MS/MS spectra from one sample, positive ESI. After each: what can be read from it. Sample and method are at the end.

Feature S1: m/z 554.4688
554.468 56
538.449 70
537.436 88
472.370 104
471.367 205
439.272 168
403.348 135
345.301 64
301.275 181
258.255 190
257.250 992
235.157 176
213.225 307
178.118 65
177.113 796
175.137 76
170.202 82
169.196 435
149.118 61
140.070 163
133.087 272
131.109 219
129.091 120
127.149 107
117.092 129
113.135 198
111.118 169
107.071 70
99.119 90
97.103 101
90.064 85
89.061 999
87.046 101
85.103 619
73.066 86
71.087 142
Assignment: Ion C29H64NO8+, likely [M+NH4]+ of C29H60O8; structure open. Retention 499 s.
Peak formulas, by exact mass: 554.468: C29H64NO8+ precursor; 537.436: C29H61O8+; 301.275: C18H37O3+; 169.196: C12H25+; 149.118: C7H17O3+; 129.091: C7H13O2+; 127.149: C9H19+; 117.092: C6H13O2+; 111.118: C8H15+; 107.071: C4H11O3+; 97.103: C7H13+; 87.046: C4H7O2+; 73.066: C4H9O+; 71.087: C5H11+
Structure candidates for C29H60O8 [M+NH4]+, most likely first: CCCCCCCCCCCCOCCOCCOCCOCCOCCOCCOCCOC(C)C: 30%; CCCCCCCCCCCCOCCOCCOCCOCCOCCOCCOCCOCCC (in silico): 6%; something else: 64%

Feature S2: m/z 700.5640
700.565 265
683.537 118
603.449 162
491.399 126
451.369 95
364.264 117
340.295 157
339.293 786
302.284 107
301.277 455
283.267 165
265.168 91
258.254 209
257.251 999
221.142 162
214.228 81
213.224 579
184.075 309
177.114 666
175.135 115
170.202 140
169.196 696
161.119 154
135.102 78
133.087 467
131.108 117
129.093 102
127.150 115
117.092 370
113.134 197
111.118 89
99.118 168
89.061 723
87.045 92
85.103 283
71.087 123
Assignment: Mass differences fit NH3 to 683.537. Fragments with one fitting formula: 169.196 C12H25+, 135.102 C6H15O3+, 129.093 C7H13O2+, 127.150 C9H19+, 113.134 C8H17+, 111.118 C8H15+, 99.118 C7H15+, 89.061 C4H9O2+, 87.045 C4H7O2+, 85.103 C6H13+, 71.087 C5H11+. Retention 505 s.

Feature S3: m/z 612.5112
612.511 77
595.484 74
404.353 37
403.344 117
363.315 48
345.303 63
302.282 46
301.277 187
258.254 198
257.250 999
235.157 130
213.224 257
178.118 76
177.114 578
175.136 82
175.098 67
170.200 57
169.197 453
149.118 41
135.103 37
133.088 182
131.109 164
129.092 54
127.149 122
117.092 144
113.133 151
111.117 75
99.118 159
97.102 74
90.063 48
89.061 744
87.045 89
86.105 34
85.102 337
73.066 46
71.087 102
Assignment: The ion is C32H70NO9+. Retention 513 s.
Peak formulas, by exact mass: 612.511: C32H70NO9+ precursor; 595.484: C32H67O9+; 169.197: C12H25+; 149.118: C7H17O3+; 129.092: C7H13O2+; 127.149: C9H19+; 117.092: C6H13O2+; 113.133: C8H17+; 111.117: C8H15+; 99.118: C7H15+; 97.102: C7H13+; 87.045: C4H7O2+; 85.102: C6H13+; 73.066: C4H9O+

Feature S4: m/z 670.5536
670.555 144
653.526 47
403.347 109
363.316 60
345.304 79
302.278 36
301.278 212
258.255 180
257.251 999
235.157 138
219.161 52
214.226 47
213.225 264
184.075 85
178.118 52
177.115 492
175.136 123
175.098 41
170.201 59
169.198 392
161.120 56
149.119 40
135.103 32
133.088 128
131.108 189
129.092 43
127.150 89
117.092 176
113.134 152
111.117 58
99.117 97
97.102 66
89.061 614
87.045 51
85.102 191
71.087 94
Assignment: The ion is C35H76NO10+. Likely class: Organooxygen compounds. Retention 525 s.
Peak formulas, by exact mass: 670.555: C35H76NO10+ precursor; 653.526: C35H73O10+; 184.075: C12H10NO+; 175.098: C8H15O4+; 131.108: C7H15O2+; 129.092: C7H13O2+; 117.092: C6H13O2+; 113.134: C8H17+; 111.117: C8H15+; 99.117: C7H15+; 97.102: C7H13+; 87.045: C4H7O2+; 85.102: C6H13+

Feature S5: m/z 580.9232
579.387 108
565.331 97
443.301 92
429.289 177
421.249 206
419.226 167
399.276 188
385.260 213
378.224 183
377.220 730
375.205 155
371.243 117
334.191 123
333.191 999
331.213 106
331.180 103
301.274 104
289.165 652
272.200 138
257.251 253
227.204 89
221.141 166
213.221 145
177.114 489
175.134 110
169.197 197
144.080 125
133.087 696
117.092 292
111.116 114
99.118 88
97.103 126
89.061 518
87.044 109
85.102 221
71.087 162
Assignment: Fragments with one fitting formula: 117.092 C6H13O2+, 111.116 C8H15+, 99.118 C7H15+, 87.044 C4H7O2+, 85.102 C6H13+, 71.087 C5H11+. Retention 526 s.

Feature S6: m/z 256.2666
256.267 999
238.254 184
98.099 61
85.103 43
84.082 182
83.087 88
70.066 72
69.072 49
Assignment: Fragments with one fitting formula: 84.082 C5H10N+, 83.087 C6H11+, 70.066 C4H8N+. Retention 527 s.

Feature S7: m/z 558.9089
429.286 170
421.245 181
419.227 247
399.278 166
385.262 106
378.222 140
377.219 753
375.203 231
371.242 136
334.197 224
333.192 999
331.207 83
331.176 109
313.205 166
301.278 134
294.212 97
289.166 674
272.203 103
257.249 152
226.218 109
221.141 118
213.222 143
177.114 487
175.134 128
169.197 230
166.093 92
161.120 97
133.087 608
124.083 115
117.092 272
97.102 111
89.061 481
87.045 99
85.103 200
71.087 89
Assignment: Fragments with one fitting formula: 97.102 C7H13+, 89.061 C4H9O2+, 87.045 C4H7O2+, 71.087 C5H11+. Retention 528 s.

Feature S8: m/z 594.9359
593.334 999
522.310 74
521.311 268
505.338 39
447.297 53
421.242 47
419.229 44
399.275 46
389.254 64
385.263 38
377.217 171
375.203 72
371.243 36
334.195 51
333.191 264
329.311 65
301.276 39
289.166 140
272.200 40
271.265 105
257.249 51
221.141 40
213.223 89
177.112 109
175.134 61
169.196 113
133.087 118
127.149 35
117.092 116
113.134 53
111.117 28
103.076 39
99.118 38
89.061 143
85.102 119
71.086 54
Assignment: Fragments with one fitting formula: 169.196 C12H25+, 113.134 C8H17+, 89.061 C4H9O2+, 85.102 C6H13+, 71.086 C5H11+. Retention 554 s.

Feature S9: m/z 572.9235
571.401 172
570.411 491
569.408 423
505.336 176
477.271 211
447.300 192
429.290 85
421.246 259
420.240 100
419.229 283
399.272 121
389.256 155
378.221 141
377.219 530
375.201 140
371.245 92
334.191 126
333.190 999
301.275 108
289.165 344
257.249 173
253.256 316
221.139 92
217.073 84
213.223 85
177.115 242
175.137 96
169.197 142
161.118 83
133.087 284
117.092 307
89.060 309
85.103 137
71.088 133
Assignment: Fragments with one fitting formula: 169.197 C12H25+, 117.092 C6H13O2+, 89.060 C4H9O2+, 85.103 C6H13+. Retention 559 s.

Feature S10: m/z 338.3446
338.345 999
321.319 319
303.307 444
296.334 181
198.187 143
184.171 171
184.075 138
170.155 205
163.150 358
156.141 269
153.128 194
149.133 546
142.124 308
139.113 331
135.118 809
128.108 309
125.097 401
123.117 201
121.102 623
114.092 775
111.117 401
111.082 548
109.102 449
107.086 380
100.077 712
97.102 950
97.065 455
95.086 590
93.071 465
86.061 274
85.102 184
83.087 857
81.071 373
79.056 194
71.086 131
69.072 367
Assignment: Tentatively the lipid FA 22:1 amide (C22H43NO, [M+H]+). Retention 560 s.
Peak formulas, by exact mass: 338.345: C22H44NO+ precursor; 303.307: C22H39+; 296.334: C20H42N+; 198.187: C12H24NO+; 184.171: C11H22NO+; 170.155: C10H20NO+; 163.150: C12H19+; 153.128: C10H17O+; 149.133: C11H17+; 142.124: C8H16NO+; 139.113: C9H15O+; 135.118: C10H15+; 128.108: C7H14NO+; 125.097: C8H13O+; 123.117: C9H15+; 121.102: C9H13+; 114.092: C6H12NO+; 111.117: C8H15+; 111.082: C7H11O+; 109.102: C8H13+; 107.086: C8H11+; 100.077: C5H10NO+; 97.102: C7H13+; 97.065: C6H9O+; 95.086: C7H11+; 93.071: C7H9+; 86.061: C4H8NO+; 85.102: C6H13+; 83.087: C6H11+; 81.071: C6H9+; 71.086: C5H11+

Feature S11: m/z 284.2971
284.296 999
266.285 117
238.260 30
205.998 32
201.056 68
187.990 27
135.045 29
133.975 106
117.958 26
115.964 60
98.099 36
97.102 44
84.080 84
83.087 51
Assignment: Best ion formula, uncertain: C18H38NO+. Retention 563 s.

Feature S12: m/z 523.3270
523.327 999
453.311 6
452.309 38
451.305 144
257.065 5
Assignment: Ion C27H48NaO8+, likely [M+Na]+ of C27H48O8; structure open. Retention 568 s.

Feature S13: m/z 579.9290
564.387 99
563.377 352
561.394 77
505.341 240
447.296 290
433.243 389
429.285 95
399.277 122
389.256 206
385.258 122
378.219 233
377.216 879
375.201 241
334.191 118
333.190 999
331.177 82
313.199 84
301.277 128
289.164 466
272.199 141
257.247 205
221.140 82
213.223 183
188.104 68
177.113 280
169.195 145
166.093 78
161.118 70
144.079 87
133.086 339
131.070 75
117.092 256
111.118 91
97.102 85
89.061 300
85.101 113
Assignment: Fragments with one fitting formula: 169.195 C12H25+, 97.102 C7H13+, 89.061 C4H9O2+, 85.101 C6H13+. Retention 571 s.

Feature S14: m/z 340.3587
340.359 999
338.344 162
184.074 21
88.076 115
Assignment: Best ion formula, uncertain: C22H46NO+. Retention 576 s.

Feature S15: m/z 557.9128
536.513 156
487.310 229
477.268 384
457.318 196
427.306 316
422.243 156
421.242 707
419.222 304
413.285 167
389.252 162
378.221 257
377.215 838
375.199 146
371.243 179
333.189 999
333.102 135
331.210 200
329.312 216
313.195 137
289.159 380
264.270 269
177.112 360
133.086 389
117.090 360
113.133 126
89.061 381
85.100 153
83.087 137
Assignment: Fragments with one fitting formula: 113.133 C8H17+, 89.061 C4H9O2+, 85.100 C6H13+, 83.087 C6H11+. Retention 581 s.

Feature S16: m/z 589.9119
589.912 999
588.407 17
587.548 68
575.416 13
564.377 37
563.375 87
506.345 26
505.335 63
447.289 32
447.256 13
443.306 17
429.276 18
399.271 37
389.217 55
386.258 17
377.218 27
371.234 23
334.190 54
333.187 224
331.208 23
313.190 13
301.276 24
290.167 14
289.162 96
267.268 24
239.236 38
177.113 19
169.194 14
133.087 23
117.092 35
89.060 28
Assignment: Fragments with one fitting formula: 169.194 C12H25+, 89.060 C4H9O2+. Retention 588 s.

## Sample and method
Source given for the study: food metagenome
Acquired on: maXis
Preparation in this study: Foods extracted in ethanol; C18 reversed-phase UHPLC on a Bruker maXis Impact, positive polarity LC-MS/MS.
Run details: extract: ethanol; method: C18 RP-UHPLC, positive mode, maXis Impact; material: food; dose: 1x dilution
Data set: FOOD Project - Plate 1
MassIVE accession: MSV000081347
